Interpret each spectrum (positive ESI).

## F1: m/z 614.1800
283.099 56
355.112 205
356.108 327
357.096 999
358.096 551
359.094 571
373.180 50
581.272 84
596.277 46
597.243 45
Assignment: Formula candidates: C29H32N3O10S+ (80% of fragment height). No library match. Retention time: 20.7 min.

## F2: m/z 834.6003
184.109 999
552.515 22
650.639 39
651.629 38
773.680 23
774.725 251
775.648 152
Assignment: Best ion formula, uncertain: C48H85NO8P+. Confidence 0.81. Retention time: 20.0 min.

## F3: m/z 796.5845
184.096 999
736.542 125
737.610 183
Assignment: Best ion formula, uncertain: C45H83NO8P+. Retention time: 19.7 min.

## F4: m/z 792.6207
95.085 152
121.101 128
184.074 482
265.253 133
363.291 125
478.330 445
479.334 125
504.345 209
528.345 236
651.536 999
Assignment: Small ions: 121.101 C9H13+, 95.085 C7H11+. No formula scored well. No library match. Retention time: 20.5 min.

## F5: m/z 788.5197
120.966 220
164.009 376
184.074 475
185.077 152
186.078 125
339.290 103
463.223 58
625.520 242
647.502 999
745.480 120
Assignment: Mass differences fit C2H8NO4P to 647.502. Assigned ions: 745.480 C41H71NaO8P+, 339.290 C21H39O3+, 164.009 C2H8NNaO4P+. Best ion formula, uncertain: C43H76NNaO8P+. Class: Glycerophospholipids. Confidence 0.84. Retention time: 19.6 min.

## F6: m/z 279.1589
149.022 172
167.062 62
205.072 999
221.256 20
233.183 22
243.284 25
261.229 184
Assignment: Composition C16H23O4+; not identified further. A better scan would help confirm this. Much of the strong signal is not assigned to this ion. Retention time: 20.0 min.

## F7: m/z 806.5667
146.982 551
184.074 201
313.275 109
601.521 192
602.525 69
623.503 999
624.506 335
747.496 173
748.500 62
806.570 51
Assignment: Mass differences fit C3H9N to 747.496. Fragment formulas: 747.496 C41H73NaO8P+, 601.521 C39H69O4+, 146.982 C2H5NaO4P+. Best ion formula, uncertain: C44H82NNaO8P+. Class: Glycerophospholipids. Confidence 0.74. Retention time: 20.3 min.

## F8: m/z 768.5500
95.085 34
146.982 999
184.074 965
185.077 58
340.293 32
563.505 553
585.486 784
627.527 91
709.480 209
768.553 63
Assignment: Mass differences fit C3H9N to 709.480. Assigned ions: 709.480 C38H71NaO8P+, 563.505 C36H67O4+, 146.982 C2H5NaO4P+. Best ion formula, uncertain: C41H80NNaO8P+. Class: Glycerophospholipids. Confidence 0.74. Retention time: 19.8 min.

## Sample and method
Organism or sample type: Homo sapiens
Mass spectrometer: LTQ Orbitrap Velos
Extract: chloroform/methanol lipid phase (MPLEx)
Material: hepatocarcinoma cell line cells
Time: 48 h
Method: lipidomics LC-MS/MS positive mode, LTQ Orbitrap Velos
Treatment: Ebola virus infection
Study: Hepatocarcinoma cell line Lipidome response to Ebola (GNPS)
